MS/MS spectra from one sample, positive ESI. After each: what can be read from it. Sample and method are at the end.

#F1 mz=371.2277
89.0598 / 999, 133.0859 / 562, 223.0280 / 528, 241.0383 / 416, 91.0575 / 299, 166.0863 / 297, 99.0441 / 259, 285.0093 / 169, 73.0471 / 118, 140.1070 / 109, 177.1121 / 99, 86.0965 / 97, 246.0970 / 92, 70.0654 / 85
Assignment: Best ion formula, uncertain: C16H35O9+. Much of the strong signal is not assigned to this ion. RT = 2.0 min

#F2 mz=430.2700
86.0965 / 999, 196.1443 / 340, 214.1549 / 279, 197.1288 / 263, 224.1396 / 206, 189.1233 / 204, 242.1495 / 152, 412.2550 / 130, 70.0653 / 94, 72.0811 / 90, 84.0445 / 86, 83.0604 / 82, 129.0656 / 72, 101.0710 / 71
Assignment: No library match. Tentative formulas, best first: C24H36N3O4+ 0.21. Low-mass fragments fit 129.0656 C5H9N2O2+, 101.0710 C4H9N2O+, 86.0965 C5H12N+, 84.0445 C4H6NO+, 83.0604 C4H7N2+, 72.0811 C4H10N+, 70.0653 C4H8N+. Often a marker: 86.0965 (leucine or isoleucine immonium); isomers are possible. RT = 2.0 min

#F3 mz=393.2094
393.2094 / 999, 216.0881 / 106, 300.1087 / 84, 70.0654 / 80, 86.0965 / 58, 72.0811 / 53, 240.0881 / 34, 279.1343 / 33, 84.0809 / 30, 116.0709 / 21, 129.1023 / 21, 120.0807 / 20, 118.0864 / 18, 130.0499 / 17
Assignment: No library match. No formula scored well. Low-mass fragments fit 130.0499 C5H8NO3+, 120.0807 C8H10N+, 118.0864 C5H12NO2+, 116.0709 C5H10NO2+, 86.0965 C5H12N+, 84.0809 C5H10N+, 72.0811 C4H10N+, 70.0654 C4H8N+. Often a marker: 120.0807 (phenylalanine immonium), 86.0965 (leucine or isoleucine immonium), 84.0809 (lysine or pipecolate immonium); isomers are possible. RT = 2.0 min

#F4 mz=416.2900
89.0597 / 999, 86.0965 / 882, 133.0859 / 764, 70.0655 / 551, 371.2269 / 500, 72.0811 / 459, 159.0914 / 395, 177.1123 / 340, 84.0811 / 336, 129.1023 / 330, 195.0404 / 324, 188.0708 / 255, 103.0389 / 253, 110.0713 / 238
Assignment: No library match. No formula scored well. Low-mass fragments fit 159.0914 C10H11N2+, 103.0389 C4H7O3+, 89.0597 C4H9O2+, 86.0965 C5H12N+, 84.0811 C5H10N+, 72.0811 C4H10N+, 70.0655 C4H8N+. Often a marker: 159.0914 (tryptophan immonium), 89.0597 (polyethylene glycol unit), 86.0965 (leucine or isoleucine immonium); isomers are possible. RT = 2.0 min

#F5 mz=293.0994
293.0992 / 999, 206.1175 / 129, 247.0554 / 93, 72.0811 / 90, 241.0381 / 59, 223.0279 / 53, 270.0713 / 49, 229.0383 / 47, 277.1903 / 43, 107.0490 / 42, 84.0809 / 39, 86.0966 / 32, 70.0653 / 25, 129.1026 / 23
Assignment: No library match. No formula scored well. Low-mass fragments fit 86.0966 C5H12N+, 84.0809 C5H10N+, 72.0811 C4H10N+, 70.0653 C4H8N+. Often a marker: 86.0966 (leucine or isoleucine immonium), 84.0809 (lysine or pipecolate immonium), 70.0653 (proline immonium); isomers are possible. RT = 2.1 min

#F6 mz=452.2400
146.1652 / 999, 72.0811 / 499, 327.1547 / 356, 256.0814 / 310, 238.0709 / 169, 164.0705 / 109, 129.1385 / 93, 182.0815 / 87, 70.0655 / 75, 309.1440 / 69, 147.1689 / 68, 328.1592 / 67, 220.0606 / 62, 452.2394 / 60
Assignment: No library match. Tentative formulas, best first: C22H34N3O7+ 0.32. Low-mass fragments fit 146.1652 C7H20N3+, 129.1385 C7H17N2+, 72.0811 C4H10N+, 70.0655 C4H8N+. RT = 2.1 min

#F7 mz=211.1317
164.0706 / 999, 194.1172 / 784, 133.1012 / 731 <C10H13+ (loss of C2H6O3)>, 110.0601 / 656, 193.1221 / 460 <C12H17O2+ (loss of H2O)>, 151.1118 / 439 <C10H15O+ (loss of C2H4O2)>, 147.1168 / 309 <C11H15+ (loss of CH2O2 + H2O)>, 192.0656 / 299, 81.0701 / 275 <C6H9+>, 83.0857 / 269 <C6H11+>, 137.0598 / 251 <C8H9O2+ (loss of C4H10O)>, 166.1221 / 241, 105.0700 / 236 <C8H9+>, 69.0702 / 225 <C5H9+>
Assignment: Ion C12H19O3+, likely [M+H]+ of C12H18O3; structure open. RT = 2.1 min.
Candidates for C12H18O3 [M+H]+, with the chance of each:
- Jasmonic acid, CCC=CCC1C(=O)CCC1CC(=O)O 0.32
- Botryosphaerinone, CCC=CCC1CC(=O)CC1CC(=O)O 0.05
- not listed 0.63

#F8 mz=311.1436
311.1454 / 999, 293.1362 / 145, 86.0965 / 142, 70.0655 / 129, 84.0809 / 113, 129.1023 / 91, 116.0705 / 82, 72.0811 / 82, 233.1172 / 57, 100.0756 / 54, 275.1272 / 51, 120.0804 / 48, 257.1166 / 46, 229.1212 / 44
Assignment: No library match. Tentative formulas, best first: C11H23N2O8+ 0.58. Top candidate: [M+H]+ of C11H22N2O8. Assuming C11H23N2O8+: main product ions: 293.1362 C11H21N2O7+, 129.1023 C6H13N2O+, 120.0804 C8H10N+, 116.0705 C5H10NO2+, 100.0756 C5H10NO+, 86.0965 C5H12N+, 84.0809 C5H10N+, 72.0811 C4H10N+, 70.0655 C4H8N+. RT = 2.1 min

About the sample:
Organism or sample type: Rattus norvegicus
Acquired on: Q Exactive
Preparation in this study: Fecal pellets (50 mg) extracted with 50% MeOH, bead homogenized, lyophilized, resuspended in 50% MeOH; Vanquish UHPLC Kinetex C18, Q Exactive, positive mode, MS/MS.
Sample: material: feces
Dataset: ONR RatStudy
MassIVE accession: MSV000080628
